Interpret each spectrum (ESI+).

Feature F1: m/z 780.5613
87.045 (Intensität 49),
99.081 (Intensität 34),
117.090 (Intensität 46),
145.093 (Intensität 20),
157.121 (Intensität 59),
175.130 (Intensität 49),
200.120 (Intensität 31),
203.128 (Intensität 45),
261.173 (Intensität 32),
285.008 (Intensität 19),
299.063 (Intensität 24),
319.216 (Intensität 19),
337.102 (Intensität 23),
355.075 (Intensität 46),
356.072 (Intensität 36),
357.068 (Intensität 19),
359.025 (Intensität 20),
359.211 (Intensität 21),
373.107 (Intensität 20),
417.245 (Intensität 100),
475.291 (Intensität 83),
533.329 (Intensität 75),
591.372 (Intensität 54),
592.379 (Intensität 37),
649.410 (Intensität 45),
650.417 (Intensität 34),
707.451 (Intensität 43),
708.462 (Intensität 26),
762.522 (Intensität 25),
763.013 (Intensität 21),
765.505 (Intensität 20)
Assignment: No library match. No formula scored well. By mass alone: 99.081 C6H11O+, 87.045 C4H7O2+. Retention 628 s.

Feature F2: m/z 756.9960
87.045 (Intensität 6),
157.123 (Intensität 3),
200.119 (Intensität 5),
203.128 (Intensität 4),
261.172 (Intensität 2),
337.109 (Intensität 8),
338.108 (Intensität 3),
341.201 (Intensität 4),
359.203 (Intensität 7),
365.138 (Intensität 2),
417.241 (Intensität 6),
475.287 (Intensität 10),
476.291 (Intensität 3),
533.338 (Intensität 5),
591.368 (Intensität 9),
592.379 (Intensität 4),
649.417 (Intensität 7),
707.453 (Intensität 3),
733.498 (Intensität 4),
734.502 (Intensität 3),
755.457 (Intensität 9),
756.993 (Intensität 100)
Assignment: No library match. No formula scored well. By mass alone: 157.123 C9H17O2+, 87.045 C4H7O2+. Retention 619 s.

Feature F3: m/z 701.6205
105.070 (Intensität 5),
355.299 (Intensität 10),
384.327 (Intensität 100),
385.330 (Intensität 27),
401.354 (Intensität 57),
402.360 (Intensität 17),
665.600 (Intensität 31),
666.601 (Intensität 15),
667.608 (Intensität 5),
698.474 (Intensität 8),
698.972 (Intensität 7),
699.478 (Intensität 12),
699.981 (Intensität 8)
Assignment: Best ion formula, uncertain: C44H81N2O4+. Class: Fatty Acyls. (p = 0.67). Retention 577 s.
Fragment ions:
665.600 C44H77N2O2+ (loss of 2 H2O)
401.354 C26H45N2O+
384.327 C26H42NO+
355.299 C25H39O+
105.070 C8H9+
Ranked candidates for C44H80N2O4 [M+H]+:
CCCCCCC(O)CCCCCCCCCCC(=O)NCc1cccc(CNC(=O)CCCCCCCCCCC(O)CCCCCC)c1: 0.28
CCCCCCC(O)CCCCCCCCCCC(=O)NCc1ccc(CNC(=O)CCCCCCCCCCC(O)CCCCCC)cc1: 0.17
CCCCCCCC(O)CCCCCCCCCC(=O)NCc1cccc(CNC(=O)CCCCCCCCCC(O)CCCCCCC)c1: 0.03
not listed: 0.52

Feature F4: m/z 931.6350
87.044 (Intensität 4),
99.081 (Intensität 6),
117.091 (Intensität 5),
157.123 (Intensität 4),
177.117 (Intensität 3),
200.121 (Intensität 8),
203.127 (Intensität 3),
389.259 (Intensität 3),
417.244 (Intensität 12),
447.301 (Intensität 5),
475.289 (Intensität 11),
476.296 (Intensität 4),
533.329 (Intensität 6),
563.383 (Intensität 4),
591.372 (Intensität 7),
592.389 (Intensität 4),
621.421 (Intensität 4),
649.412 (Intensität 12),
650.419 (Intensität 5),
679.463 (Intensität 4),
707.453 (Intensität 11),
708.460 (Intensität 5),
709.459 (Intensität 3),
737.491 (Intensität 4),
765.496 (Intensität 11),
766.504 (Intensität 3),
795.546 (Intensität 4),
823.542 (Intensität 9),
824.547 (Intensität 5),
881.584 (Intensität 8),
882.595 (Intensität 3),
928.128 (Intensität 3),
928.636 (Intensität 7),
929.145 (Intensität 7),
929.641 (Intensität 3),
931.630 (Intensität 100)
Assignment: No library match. No formula scored well. By mass alone: 157.123 C9H17O2+, 117.091 C6H13O2+, 87.044 C4H7O2+. Retention 680 s.

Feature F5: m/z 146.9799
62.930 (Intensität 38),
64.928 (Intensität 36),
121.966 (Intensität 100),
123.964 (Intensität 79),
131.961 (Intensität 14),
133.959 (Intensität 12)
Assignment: Reads as inorganic or metal-containing ion. (p = 0.80). Retention 637 s.

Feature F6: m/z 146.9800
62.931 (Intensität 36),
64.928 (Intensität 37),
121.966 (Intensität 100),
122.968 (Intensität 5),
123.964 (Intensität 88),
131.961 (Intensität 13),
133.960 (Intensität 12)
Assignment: Reads as inorganic or metal-containing ion. (p = 0.80). Retention 668 s.

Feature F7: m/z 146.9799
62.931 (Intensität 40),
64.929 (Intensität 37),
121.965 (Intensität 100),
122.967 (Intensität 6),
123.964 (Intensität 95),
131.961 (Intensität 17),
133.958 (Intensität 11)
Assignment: Reads as inorganic or metal-containing ion. (p = 0.80). Retention 578 s.

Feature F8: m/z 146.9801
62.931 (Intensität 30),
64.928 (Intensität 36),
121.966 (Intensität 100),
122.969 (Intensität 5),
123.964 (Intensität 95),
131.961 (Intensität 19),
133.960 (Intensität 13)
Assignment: Reads as inorganic or metal-containing ion. (p = 0.80). Retention 606 s.

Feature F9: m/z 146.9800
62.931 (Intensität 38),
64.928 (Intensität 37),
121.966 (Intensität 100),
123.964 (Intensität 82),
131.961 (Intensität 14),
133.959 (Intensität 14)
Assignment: Reads as inorganic or metal-containing ion. (p = 0.80). Retention 697 s.

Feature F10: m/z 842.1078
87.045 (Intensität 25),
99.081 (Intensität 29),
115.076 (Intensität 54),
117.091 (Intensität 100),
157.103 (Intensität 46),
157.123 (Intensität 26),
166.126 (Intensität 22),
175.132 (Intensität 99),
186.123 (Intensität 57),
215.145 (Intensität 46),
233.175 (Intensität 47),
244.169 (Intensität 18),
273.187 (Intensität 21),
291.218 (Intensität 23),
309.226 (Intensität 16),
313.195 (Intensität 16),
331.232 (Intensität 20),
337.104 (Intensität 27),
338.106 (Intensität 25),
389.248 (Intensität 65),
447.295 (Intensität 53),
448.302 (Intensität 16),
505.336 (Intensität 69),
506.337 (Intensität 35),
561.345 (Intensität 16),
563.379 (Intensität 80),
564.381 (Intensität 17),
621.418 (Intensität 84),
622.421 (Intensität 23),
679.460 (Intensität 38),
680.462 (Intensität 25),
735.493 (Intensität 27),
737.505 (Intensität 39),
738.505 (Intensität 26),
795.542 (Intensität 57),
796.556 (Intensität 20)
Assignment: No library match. No formula scored well. By mass alone: 157.123 C9H17O2+, 115.076 C6H11O2+, 99.081 C6H11O+. Retention 631 s.

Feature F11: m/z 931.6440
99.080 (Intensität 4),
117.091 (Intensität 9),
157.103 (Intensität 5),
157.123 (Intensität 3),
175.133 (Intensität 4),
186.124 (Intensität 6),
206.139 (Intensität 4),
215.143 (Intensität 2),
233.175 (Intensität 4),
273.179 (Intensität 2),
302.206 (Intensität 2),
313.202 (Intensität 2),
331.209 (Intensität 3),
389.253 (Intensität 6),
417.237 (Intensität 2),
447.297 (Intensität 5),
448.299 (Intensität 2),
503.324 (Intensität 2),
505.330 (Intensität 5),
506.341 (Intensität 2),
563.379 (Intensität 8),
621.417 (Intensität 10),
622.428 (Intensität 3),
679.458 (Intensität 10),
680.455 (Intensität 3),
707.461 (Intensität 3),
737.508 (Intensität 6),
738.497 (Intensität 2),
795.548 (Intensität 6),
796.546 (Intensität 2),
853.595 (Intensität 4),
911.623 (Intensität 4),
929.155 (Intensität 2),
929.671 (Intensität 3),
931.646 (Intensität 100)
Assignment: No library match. No formula scored well. Neutral losses: C6H6 to 853.595. By mass alone: 157.123 C9H17O2+, 117.091 C6H13O2+. Retention 674 s.

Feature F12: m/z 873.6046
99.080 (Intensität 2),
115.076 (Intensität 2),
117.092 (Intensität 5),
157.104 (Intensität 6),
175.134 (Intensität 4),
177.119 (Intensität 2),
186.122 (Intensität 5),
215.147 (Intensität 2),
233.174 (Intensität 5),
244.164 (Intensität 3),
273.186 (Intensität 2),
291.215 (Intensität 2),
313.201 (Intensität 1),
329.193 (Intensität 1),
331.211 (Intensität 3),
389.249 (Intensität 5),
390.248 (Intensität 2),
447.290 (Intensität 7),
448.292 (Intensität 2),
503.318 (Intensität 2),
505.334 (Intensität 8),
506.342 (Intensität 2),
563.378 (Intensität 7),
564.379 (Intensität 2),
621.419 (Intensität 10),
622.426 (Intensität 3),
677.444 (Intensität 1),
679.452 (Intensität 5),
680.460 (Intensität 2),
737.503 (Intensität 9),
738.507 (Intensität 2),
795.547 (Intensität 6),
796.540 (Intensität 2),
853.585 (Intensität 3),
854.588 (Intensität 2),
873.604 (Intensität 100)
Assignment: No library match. No formula scored well. By mass alone: 115.076 C6H11O2+. Retention 649 s.

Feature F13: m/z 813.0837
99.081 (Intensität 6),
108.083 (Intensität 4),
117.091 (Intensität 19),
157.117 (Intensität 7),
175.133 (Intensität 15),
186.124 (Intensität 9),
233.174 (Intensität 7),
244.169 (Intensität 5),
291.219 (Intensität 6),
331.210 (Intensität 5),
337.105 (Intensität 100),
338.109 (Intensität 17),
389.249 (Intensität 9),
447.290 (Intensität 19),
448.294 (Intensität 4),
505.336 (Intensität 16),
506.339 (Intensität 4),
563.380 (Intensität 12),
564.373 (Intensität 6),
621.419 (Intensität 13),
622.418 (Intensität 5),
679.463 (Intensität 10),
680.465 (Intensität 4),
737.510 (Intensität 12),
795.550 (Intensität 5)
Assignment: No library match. No formula scored well. By mass alone: 117.091 C6H13O2+, 99.081 C6H11O+. Retention 619 s.

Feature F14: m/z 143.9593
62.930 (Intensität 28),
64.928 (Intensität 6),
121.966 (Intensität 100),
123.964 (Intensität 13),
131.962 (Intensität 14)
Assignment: Reads as inorganic or metal-containing ion. (p = 0.80). Retention 666 s.

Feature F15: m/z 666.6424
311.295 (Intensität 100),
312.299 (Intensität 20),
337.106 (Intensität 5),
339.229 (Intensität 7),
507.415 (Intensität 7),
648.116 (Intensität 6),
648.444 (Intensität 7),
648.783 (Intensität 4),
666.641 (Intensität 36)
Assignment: Best ion formula, uncertain: C42H84NO4+. A better scan would help confirm this. (p = 0.87). Retention 693 s.
Fragment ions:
666.641 C42H84NO4+ (precursor)
311.295 C20H39O2+

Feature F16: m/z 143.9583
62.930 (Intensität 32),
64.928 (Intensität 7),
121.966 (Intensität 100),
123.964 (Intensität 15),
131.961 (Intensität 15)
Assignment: Reads as inorganic or metal-containing ion. (p = 0.80). Retention 680 s.

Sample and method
Mass spectrometer: maXis
Study design: Untargeted metabolomics survey of many fruits, vegetables and herbs as part of the Global FoodOmics project. Each food item is extracted with ethanol and profiled by LC-MS/MS, with solvent blanks between samples.
Run type: blank
Method: solvent blank
Dataset: GFOP - Food - Plate2 fruit vegetable
Keywords: Global FoodOmics, GFOP, Food, fruit, vegetable, microbiome
Repository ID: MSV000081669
